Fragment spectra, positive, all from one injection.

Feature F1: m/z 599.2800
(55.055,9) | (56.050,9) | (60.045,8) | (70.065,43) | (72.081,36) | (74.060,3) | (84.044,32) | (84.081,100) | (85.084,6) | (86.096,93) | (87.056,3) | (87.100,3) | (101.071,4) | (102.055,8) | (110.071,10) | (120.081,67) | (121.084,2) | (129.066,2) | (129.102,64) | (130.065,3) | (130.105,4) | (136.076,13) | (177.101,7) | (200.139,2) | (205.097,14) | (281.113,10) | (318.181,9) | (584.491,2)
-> Small ions: 136.076 C8H10NO+, 129.102 C6H13N2O+, 120.081 C8H10N+, 110.071 C5H8N3+, 102.055 C4H8NO2+, 86.096 C5H12N+, 84.081 C5H10N+, 84.044 C4H6NO+, 72.081 C4H10N+, 70.065 C4H8N+, 60.045 C2H6NO+, 56.050 C3H6N+, 55.055 C4H7+. Possible markers: 120.081 (phenylalanine immonium), 86.096 (leucine or isoleucine immonium), 84.081 (lysine or pipecolate immonium). Tentative formulas, best first: C28H43N2O12+ (89% of fragment height). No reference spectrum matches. Retention time: 3.6 min.

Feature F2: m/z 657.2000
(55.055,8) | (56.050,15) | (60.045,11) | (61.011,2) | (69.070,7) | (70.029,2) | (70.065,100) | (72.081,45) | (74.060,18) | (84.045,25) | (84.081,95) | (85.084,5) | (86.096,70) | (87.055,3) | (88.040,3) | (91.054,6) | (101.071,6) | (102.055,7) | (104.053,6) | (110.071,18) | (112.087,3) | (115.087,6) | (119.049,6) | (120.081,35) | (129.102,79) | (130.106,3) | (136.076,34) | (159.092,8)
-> Small ions: 159.092 C10H11N2+, 136.076 C8H10NO+, 129.102 C6H13N2O+, 120.081 C8H10N+, 115.087 C5H11N2O+, 110.071 C5H8N3+, 102.055 C4H8NO2+, 101.071 C4H9N2O+, 91.054 C7H7+, 86.096 C5H12N+, 84.081 C5H10N+, 84.045 C4H6NO+, 74.060 C3H8NO+, 72.081 C4H10N+, 70.065 C4H8N+, 69.070 C5H9+, 60.045 C2H6NO+, 56.050 C3H6N+, 55.055 C4H7+. Possible markers: 136.076 (tyrosine immonium), 120.081 (phenylalanine immonium), 110.071 (histidine immonium). Tentative formulas, best first: C25H33N6O15+ (100% of fragment height). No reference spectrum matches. Retention time: 3.6 min.

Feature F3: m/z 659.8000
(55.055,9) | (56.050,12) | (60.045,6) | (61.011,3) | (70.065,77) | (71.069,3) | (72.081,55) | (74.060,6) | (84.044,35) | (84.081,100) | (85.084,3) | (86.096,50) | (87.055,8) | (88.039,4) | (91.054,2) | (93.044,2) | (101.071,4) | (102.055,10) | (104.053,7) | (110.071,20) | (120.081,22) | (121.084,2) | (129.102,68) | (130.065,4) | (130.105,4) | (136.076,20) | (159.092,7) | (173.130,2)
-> Small ions: 159.092 C10H11N2+, 136.076 C8H10NO+, 129.102 C6H13N2O+, 120.081 C8H10N+, 110.071 C5H8N3+, 102.055 C4H8NO2+, 87.055 C3H7N2O+, 86.096 C5H12N+, 84.081 C5H10N+, 84.044 C4H6NO+, 74.060 C3H8NO+, 72.081 C4H10N+, 70.065 C4H8N+, 60.045 C2H6NO+, 56.050 C3H6N+, 55.055 C4H7+. Possible markers: 136.076 (tyrosine immonium), 120.081 (phenylalanine immonium), 110.071 (histidine immonium). No confident formula. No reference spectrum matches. Retention time: 3.8 min.

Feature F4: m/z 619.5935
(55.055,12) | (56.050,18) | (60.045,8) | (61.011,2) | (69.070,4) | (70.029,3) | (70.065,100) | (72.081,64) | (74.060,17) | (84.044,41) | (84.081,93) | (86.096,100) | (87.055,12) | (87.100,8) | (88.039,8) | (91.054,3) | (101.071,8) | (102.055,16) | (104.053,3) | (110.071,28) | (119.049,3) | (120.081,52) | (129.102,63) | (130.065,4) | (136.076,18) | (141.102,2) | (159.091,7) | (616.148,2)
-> Small ions: 159.091 C10H11N2+, 136.076 C8H10NO+, 129.102 C6H13N2O+, 120.081 C8H10N+, 110.071 C5H8N3+, 102.055 C4H8NO2+, 101.071 C4H9N2O+, 88.039 C3H6NO2+, 87.055 C3H7N2O+, 86.096 C5H12N+, 84.081 C5H10N+, 84.044 C4H6NO+, 74.060 C3H8NO+, 72.081 C4H10N+, 70.065 C4H8N+, 60.045 C2H6NO+, 56.050 C3H6N+, 55.055 C4H7+. Possible markers: 136.076 (tyrosine immonium), 120.081 (phenylalanine immonium), 110.071 (histidine immonium). Tentative formulas, best first: C43H75N2+ (55% of fragment height). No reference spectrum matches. Retention time: 4.1 min.

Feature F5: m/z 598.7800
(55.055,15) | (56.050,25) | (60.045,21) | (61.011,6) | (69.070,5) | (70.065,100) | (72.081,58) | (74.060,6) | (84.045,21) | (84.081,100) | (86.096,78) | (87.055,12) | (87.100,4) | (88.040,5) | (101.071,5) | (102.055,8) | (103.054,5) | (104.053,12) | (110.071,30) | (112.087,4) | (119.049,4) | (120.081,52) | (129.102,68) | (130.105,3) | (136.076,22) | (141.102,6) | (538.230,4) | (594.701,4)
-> Small ions: 141.102 C7H13N2O+, 136.076 C8H10NO+, 129.102 C6H13N2O+, 120.081 C8H10N+, 110.071 C5H8N3+, 102.055 C4H8NO2+, 88.040 C3H6NO2+, 87.055 C3H7N2O+, 86.096 C5H12N+, 84.081 C5H10N+, 84.045 C4H6NO+, 74.060 C3H8NO+, 72.081 C4H10N+, 70.065 C4H8N+, 69.070 C5H9+, 60.045 C2H6NO+, 56.050 C3H6N+, 55.055 C4H7+. Possible markers: 136.076 (tyrosine immonium), 120.081 (phenylalanine immonium), 110.071 (histidine immonium). No confident formula. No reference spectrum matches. Retention time: 4.3 min.

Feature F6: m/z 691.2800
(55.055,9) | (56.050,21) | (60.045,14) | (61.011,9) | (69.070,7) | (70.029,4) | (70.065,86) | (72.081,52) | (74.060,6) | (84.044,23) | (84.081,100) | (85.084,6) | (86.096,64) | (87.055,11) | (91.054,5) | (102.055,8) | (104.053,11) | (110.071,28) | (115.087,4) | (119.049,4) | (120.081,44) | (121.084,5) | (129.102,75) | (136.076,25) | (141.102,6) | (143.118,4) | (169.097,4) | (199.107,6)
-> Small ions: 141.102 C7H13N2O+, 136.076 C8H10NO+, 129.102 C6H13N2O+, 120.081 C8H10N+, 110.071 C5H8N3+, 102.055 C4H8NO2+, 87.055 C3H7N2O+, 86.096 C5H12N+, 84.081 C5H10N+, 84.044 C4H6NO+, 74.060 C3H8NO+, 72.081 C4H10N+, 70.065 C4H8N+, 69.070 C5H9+, 60.045 C2H6NO+, 56.050 C3H6N+, 55.055 C4H7+. Possible markers: 136.076 (tyrosine immonium), 120.081 (phenylalanine immonium), 110.071 (histidine immonium). No confident formula. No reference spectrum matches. Retention time: 4.3 min.

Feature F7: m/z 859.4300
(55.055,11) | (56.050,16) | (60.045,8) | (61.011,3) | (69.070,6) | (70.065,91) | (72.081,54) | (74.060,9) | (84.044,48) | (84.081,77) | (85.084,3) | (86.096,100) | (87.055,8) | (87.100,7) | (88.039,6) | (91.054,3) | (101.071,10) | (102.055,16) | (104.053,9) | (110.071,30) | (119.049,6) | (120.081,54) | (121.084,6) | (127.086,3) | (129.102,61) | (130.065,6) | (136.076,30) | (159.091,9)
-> Small ions: 159.091 C10H11N2+, 136.076 C8H10NO+, 130.065 C9H8N+, 129.102 C6H13N2O+, 120.081 C8H10N+, 110.071 C5H8N3+, 102.055 C4H8NO2+, 101.071 C4H9N2O+, 88.039 C3H6NO2+, 87.055 C3H7N2O+, 86.096 C5H12N+, 84.081 C5H10N+, 84.044 C4H6NO+, 74.060 C3H8NO+, 72.081 C4H10N+, 70.065 C4H8N+, 69.070 C5H9+, 60.045 C2H6NO+, 56.050 C3H6N+, 55.055 C4H7+. Possible markers: 136.076 (tyrosine immonium), 120.081 (phenylalanine immonium), 110.071 (histidine immonium). No confident formula. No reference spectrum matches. Retention time: 4.3 min.

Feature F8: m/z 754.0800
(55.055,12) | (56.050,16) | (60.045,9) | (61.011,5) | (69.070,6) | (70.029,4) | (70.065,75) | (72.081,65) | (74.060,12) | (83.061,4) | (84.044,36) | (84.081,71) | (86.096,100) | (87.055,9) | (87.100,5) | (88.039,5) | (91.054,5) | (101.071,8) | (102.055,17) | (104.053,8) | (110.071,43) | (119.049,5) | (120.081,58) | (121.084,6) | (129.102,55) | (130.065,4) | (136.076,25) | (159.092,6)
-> Small ions: 159.092 C10H11N2+, 136.076 C8H10NO+, 129.102 C6H13N2O+, 120.081 C8H10N+, 110.071 C5H8N3+, 102.055 C4H8NO2+, 101.071 C4H9N2O+, 88.039 C3H6NO2+, 87.055 C3H7N2O+, 86.096 C5H12N+, 84.081 C5H10N+, 84.044 C4H6NO+, 74.060 C3H8NO+, 72.081 C4H10N+, 70.065 C4H8N+, 69.070 C5H9+, 60.045 C2H6NO+, 56.050 C3H6N+, 55.055 C4H7+. Possible markers: 136.076 (tyrosine immonium), 120.081 (phenylalanine immonium), 110.071 (histidine immonium). No confident formula. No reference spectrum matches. Retention time: 4.4 min.

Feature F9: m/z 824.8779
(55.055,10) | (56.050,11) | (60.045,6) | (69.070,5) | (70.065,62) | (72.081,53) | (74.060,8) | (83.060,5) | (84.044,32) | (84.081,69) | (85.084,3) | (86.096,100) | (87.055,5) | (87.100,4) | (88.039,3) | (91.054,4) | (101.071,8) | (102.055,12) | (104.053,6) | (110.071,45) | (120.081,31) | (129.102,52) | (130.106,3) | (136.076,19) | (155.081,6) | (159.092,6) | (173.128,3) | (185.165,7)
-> Small ions: 159.092 C10H11N2+, 155.081 C7H11N2O2+, 136.076 C8H10NO+, 129.102 C6H13N2O+, 120.081 C8H10N+, 110.071 C5H8N3+, 102.055 C4H8NO2+, 101.071 C4H9N2O+, 86.096 C5H12N+, 84.081 C5H10N+, 84.044 C4H6NO+, 74.060 C3H8NO+, 72.081 C4H10N+, 70.065 C4H8N+, 60.045 C2H6NO+, 56.050 C3H6N+, 55.055 C4H7+. Possible markers: 136.076 (tyrosine immonium), 120.081 (phenylalanine immonium), 110.071 (histidine immonium). No confident formula. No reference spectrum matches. Retention time: 4.5 min.

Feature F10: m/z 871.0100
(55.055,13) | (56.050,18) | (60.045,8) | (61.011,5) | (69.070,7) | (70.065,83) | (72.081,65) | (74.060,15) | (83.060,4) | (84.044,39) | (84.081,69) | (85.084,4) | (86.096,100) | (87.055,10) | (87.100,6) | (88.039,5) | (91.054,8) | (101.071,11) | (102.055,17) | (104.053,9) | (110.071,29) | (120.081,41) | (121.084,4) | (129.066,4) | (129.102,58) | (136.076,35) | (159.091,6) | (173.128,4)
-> Small ions: 159.091 C10H11N2+, 136.076 C8H10NO+, 129.102 C6H13N2O+, 120.081 C8H10N+, 110.071 C5H8N3+, 102.055 C4H8NO2+, 101.071 C4H9N2O+, 91.054 C7H7+, 88.039 C3H6NO2+, 87.055 C3H7N2O+, 86.096 C5H12N+, 84.081 C5H10N+, 84.044 C4H6NO+, 74.060 C3H8NO+, 72.081 C4H10N+, 70.065 C4H8N+, 69.070 C5H9+, 60.045 C2H6NO+, 56.050 C3H6N+, 55.055 C4H7+. Possible markers: 136.076 (tyrosine immonium), 120.081 (phenylalanine immonium), 110.071 (histidine immonium). No confident formula. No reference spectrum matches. Retention time: 4.5 min.

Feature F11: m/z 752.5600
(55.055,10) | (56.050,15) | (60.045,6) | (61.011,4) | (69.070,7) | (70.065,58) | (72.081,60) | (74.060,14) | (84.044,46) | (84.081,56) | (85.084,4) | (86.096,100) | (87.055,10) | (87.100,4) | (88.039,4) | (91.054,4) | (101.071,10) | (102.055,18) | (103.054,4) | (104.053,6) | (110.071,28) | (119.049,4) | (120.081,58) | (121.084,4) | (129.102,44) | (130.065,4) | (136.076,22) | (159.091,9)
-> Small ions: 159.091 C10H11N2+, 136.076 C8H10NO+, 129.102 C6H13N2O+, 120.081 C8H10N+, 110.071 C5H8N3+, 102.055 C4H8NO2+, 101.071 C4H9N2O+, 87.055 C3H7N2O+, 86.096 C5H12N+, 84.081 C5H10N+, 84.044 C4H6NO+, 74.060 C3H8NO+, 72.081 C4H10N+, 70.065 C4H8N+, 69.070 C5H9+, 60.045 C2H6NO+, 56.050 C3H6N+, 55.055 C4H7+. Possible markers: 136.076 (tyrosine immonium), 120.081 (phenylalanine immonium), 110.071 (histidine immonium). No confident formula. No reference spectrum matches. Retention time: 4.5 min.

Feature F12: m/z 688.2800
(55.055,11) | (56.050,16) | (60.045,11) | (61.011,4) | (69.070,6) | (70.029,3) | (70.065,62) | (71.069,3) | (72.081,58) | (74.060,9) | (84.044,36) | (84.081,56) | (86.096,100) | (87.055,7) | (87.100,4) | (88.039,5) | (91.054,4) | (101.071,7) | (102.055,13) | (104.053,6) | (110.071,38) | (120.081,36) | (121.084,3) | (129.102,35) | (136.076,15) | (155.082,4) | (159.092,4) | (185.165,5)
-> Small ions: 136.076 C8H10NO+, 129.102 C6H13N2O+, 120.081 C8H10N+, 110.071 C5H8N3+, 102.055 C4H8NO2+, 101.071 C4H9N2O+, 87.055 C3H7N2O+, 86.096 C5H12N+, 84.081 C5H10N+, 84.044 C4H6NO+, 74.060 C3H8NO+, 72.081 C4H10N+, 70.065 C4H8N+, 69.070 C5H9+, 60.045 C2H6NO+, 56.050 C3H6N+, 55.055 C4H7+. Possible markers: 120.081 (phenylalanine immonium), 110.071 (histidine immonium), 86.096 (leucine or isoleucine immonium). No confident formula. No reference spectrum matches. Retention time: 4.6 min.

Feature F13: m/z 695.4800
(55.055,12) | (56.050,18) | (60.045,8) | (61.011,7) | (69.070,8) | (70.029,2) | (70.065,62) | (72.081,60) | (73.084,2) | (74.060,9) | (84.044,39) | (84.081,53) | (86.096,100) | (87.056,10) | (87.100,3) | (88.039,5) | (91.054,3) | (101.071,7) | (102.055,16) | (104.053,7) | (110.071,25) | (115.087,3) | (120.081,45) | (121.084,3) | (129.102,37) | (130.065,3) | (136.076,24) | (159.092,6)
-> Small ions: 159.092 C10H11N2+, 136.076 C8H10NO+, 129.102 C6H13N2O+, 120.081 C8H10N+, 110.071 C5H8N3+, 102.055 C4H8NO2+, 101.071 C4H9N2O+, 88.039 C3H6NO2+, 87.056 C3H7N2O+, 86.096 C5H12N+, 84.081 C5H10N+, 84.044 C4H6NO+, 74.060 C3H8NO+, 72.081 C4H10N+, 70.065 C4H8N+, 69.070 C5H9+, 60.045 C2H6NO+, 56.050 C3H6N+, 55.055 C4H7+. Possible markers: 136.076 (tyrosine immonium), 120.081 (phenylalanine immonium), 110.071 (histidine immonium). No confident formula. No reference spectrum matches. Retention time: 4.7 min.

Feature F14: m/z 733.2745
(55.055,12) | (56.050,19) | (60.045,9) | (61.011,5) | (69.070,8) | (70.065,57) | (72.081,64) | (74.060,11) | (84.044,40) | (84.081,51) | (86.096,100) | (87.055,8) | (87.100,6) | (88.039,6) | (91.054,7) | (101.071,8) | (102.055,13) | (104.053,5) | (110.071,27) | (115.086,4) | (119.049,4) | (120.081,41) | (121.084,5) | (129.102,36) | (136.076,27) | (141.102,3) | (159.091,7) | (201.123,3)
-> Small ions: 159.091 C10H11N2+, 136.076 C8H10NO+, 129.102 C6H13N2O+, 120.081 C8H10N+, 110.071 C5H8N3+, 102.055 C4H8NO2+, 101.071 C4H9N2O+, 91.054 C7H7+, 88.039 C3H6NO2+, 87.055 C3H7N2O+, 86.096 C5H12N+, 84.081 C5H10N+, 84.044 C4H6NO+, 74.060 C3H8NO+, 72.081 C4H10N+, 70.065 C4H8N+, 69.070 C5H9+, 60.045 C2H6NO+, 56.050 C3H6N+, 55.055 C4H7+. Possible markers: 136.076 (tyrosine immonium), 120.081 (phenylalanine immonium), 110.071 (histidine immonium). Tentative formulas, best first: C42H41N2O10+ (95% of fragment height). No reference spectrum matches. Retention time: 4.8 min.

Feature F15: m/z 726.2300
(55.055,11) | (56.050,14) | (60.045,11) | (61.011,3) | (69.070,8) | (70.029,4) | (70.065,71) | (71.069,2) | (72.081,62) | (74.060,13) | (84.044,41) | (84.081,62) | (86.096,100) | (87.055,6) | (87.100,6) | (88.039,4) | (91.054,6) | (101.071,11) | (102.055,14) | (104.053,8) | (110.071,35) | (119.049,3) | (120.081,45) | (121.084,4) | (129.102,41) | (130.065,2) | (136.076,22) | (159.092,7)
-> Small ions: 159.092 C10H11N2+, 136.076 C8H10NO+, 129.102 C6H13N2O+, 120.081 C8H10N+, 110.071 C5H8N3+, 102.055 C4H8NO2+, 101.071 C4H9N2O+, 91.054 C7H7+, 87.055 C3H7N2O+, 86.096 C5H12N+, 84.081 C5H10N+, 84.044 C4H6NO+, 74.060 C3H8NO+, 72.081 C4H10N+, 70.065 C4H8N+, 69.070 C5H9+, 60.045 C2H6NO+, 56.050 C3H6N+, 55.055 C4H7+. Possible markers: 136.076 (tyrosine immonium), 120.081 (phenylalanine immonium), 110.071 (histidine immonium). Tentative formulas, best first: C26H40N5O19+ (97% of fragment height). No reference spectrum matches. Retention time: 4.8 min.

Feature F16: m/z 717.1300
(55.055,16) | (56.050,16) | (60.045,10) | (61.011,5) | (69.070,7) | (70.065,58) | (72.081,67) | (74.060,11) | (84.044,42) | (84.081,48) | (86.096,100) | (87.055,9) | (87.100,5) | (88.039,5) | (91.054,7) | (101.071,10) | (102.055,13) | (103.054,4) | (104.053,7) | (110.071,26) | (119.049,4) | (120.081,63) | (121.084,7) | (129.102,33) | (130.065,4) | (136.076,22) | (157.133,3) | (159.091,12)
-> Small ions: 159.091 C10H11N2+, 136.076 C8H10NO+, 129.102 C6H13N2O+, 120.081 C8H10N+, 110.071 C5H8N3+, 102.055 C4H8NO2+, 101.071 C4H9N2O+, 91.054 C7H7+, 88.039 C3H6NO2+, 87.055 C3H7N2O+, 86.096 C5H12N+, 84.081 C5H10N+, 84.044 C4H6NO+, 74.060 C3H8NO+, 72.081 C4H10N+, 70.065 C4H8N+, 69.070 C5H9+, 60.045 C2H6NO+, 56.050 C3H6N+, 55.055 C4H7+. Possible markers: 136.076 (tyrosine immonium), 120.081 (phenylalanine immonium), 110.071 (histidine immonium). No confident formula. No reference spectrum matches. Retention time: 4.9 min.

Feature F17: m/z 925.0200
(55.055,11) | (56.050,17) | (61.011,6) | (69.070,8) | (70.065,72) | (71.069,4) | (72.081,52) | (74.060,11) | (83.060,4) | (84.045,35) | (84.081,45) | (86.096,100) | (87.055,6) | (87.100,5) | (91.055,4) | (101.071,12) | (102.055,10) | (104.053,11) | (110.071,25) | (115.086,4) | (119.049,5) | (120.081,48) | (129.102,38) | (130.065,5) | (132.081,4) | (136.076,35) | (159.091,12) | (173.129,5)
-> Small ions: 173.129 C8H17N2O2+, 159.091 C10H11N2+, 136.076 C8H10NO+, 129.102 C6H13N2O+, 120.081 C8H10N+, 110.071 C5H8N3+, 102.055 C4H8NO2+, 101.071 C4H9N2O+, 87.055 C3H7N2O+, 86.096 C5H12N+, 84.081 C5H10N+, 84.045 C4H6NO+, 74.060 C3H8NO+, 72.081 C4H10N+, 70.065 C4H8N+, 69.070 C5H9+, 56.050 C3H6N+, 55.055 C4H7+. Possible markers: 136.076 (tyrosine immonium), 120.081 (phenylalanine immonium), 110.071 (histidine immonium). No confident formula. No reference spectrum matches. Retention time: 5.4 min.

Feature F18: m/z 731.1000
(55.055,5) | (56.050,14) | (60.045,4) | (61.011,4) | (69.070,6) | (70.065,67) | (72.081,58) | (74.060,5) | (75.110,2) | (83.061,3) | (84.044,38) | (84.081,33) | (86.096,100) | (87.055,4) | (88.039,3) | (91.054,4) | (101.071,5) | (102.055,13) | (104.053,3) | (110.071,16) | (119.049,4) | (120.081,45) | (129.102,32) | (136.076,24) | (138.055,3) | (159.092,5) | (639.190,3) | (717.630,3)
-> Small ions: 136.076 C8H10NO+, 129.102 C6H13N2O+, 120.081 C8H10N+, 110.071 C5H8N3+, 102.055 C4H8NO2+, 86.096 C5H12N+, 84.081 C5H10N+, 84.044 C4H6NO+, 74.060 C3H8NO+, 72.081 C4H10N+, 70.065 C4H8N+, 69.070 C5H9+, 56.050 C3H6N+. Possible markers: 136.076 (tyrosine immonium), 120.081 (phenylalanine immonium), 110.071 (histidine immonium). No confident formula. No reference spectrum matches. Retention time: 5.6 min.

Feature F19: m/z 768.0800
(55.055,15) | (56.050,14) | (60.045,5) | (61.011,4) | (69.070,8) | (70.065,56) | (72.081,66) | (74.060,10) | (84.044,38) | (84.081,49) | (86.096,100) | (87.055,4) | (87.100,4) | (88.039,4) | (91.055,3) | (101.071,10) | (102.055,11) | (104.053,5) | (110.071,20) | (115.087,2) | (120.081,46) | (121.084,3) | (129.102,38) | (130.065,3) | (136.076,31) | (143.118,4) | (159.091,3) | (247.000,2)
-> Small ions: 136.076 C8H10NO+, 129.102 C6H13N2O+, 120.081 C8H10N+, 110.071 C5H8N3+, 102.055 C4H8NO2+, 101.071 C4H9N2O+, 86.096 C5H12N+, 84.081 C5H10N+, 84.044 C4H6NO+, 74.060 C3H8NO+, 72.081 C4H10N+, 70.065 C4H8N+, 69.070 C5H9+, 56.050 C3H6N+, 55.055 C4H7+. Possible markers: 136.076 (tyrosine immonium), 120.081 (phenylalanine immonium), 110.071 (histidine immonium). No confident formula. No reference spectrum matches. Retention time: 5.6 min.

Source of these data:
Source: Mus musculus
Acquired on: Q Exactive
Extract: methanol-water (1:1)
Method: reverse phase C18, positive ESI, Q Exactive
Material: jejunum
Title: ABX 3D Mouse Plates 1-16
